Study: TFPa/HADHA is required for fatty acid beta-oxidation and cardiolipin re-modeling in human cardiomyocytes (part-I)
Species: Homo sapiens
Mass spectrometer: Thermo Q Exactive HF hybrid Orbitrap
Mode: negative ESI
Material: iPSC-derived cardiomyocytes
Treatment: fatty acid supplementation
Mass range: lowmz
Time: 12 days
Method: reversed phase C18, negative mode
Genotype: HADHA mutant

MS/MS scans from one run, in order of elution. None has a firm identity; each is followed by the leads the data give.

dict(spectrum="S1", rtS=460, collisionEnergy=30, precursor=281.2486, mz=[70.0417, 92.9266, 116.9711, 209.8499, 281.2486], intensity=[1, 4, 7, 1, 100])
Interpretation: Reads as inorganic or metal-containing ion. This scan alone may not settle the call.

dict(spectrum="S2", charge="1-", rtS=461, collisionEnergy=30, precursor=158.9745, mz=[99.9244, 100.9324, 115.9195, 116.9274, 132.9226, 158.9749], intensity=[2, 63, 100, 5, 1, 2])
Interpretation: Reads as inorganic or metal-containing ion.

dict(spectrum="S3", charge="1-", rtS=461, collisionEnergy=30, precursor=708.6519, mz=[72.0694, 74.9633, 220.7531, 239.2385, 347.3348, 365.3419, 390.3744, 406.3678, 421.6701, 426.0627, 535.2921, 600.6099, 616.6016, 648.5153, 648.6300], intensity=[3, 2, 3, 8, 7, 8, 50, 3, 2, 2, 3, 15, 9, 4, 100], assignment=["", "", "", "C16H31O-", "", "C24H45O2-", "C26H48NO-", "", "", "", "", "C41H78NO-", "", "", "C42H82NO3- (C2H4O2 lost)"])
Interpretation: Tentatively the lipid Cer 42:1;O2 (C42H83NO3, [M+CH3COO]-).

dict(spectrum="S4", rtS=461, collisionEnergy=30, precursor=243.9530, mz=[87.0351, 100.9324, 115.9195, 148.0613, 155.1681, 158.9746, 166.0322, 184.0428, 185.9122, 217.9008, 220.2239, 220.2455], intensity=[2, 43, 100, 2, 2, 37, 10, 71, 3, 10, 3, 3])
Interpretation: Reads as inorganic or metal-containing ion. The spectrum may be mixed.

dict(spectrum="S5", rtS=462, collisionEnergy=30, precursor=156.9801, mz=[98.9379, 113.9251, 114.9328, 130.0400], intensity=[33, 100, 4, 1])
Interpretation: Reads as inorganic or metal-containing ion.

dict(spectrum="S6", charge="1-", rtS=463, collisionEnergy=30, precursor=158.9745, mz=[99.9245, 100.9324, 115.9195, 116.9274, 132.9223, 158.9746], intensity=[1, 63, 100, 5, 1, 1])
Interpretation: Reads as inorganic or metal-containing ion.

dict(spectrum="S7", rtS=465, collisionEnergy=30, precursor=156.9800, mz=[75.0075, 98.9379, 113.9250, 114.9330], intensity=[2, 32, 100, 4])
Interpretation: Reads as inorganic or metal-containing ion.

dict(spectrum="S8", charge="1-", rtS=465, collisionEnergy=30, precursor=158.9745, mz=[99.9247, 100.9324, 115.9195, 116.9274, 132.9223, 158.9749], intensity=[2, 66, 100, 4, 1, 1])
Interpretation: Reads as inorganic or metal-containing ion.

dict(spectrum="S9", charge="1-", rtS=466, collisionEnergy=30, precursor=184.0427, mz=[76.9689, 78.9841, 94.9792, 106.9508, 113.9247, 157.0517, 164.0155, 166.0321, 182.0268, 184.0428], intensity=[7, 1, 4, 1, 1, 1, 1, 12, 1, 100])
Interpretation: Losses from the precursor: H2O to 166.0321.

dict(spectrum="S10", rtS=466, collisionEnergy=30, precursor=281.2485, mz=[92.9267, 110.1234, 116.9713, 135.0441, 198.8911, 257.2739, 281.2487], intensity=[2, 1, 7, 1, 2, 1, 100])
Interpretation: Ion formula C18H33O2-; adduct and structure open. Possibly formed in the source.

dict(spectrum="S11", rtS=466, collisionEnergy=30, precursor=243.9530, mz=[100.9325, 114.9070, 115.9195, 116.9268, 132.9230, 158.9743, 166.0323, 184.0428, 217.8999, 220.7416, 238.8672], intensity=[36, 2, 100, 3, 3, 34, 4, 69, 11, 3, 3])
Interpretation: Reads as inorganic or metal-containing ion. The spectrum may be mixed.

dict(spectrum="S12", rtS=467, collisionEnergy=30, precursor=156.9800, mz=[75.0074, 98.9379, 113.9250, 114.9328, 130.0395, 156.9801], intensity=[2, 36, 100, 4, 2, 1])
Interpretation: Reads as inorganic or metal-containing ion.

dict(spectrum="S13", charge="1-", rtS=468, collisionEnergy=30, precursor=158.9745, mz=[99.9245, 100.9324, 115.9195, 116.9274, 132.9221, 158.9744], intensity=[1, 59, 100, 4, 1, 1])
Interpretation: Reads as inorganic or metal-containing ion.

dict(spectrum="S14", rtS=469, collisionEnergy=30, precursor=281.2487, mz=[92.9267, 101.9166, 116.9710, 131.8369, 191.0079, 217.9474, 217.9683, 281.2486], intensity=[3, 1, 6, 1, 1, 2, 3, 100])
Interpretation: Reads as inorganic or metal-containing ion. This scan alone may not settle the call.

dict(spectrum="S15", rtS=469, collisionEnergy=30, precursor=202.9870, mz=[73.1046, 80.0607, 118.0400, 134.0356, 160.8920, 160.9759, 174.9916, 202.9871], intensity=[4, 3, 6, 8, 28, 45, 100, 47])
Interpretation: Tentative formulas, best first: C6H4ClN2O4- 0.24. Losses from the precursor: CO to 174.9916, C2H2O to 160.9759.

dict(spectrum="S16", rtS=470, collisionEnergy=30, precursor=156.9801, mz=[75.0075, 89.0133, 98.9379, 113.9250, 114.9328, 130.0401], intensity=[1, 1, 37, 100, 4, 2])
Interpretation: Reads as inorganic or metal-containing ion.

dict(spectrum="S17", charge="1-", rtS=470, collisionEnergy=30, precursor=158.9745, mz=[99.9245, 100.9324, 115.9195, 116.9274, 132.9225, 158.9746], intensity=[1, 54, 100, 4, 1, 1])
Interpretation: Reads as inorganic or metal-containing ion.

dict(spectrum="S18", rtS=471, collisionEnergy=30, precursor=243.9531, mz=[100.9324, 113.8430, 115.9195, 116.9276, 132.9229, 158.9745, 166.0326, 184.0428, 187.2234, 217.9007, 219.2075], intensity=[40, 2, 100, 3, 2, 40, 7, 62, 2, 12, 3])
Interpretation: Reads as inorganic or metal-containing ion. The spectrum may be mixed.

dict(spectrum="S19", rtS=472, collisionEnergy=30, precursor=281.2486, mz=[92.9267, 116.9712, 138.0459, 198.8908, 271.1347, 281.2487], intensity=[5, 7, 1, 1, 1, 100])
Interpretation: Reads as inorganic or metal-containing ion. This scan alone may not settle the call.
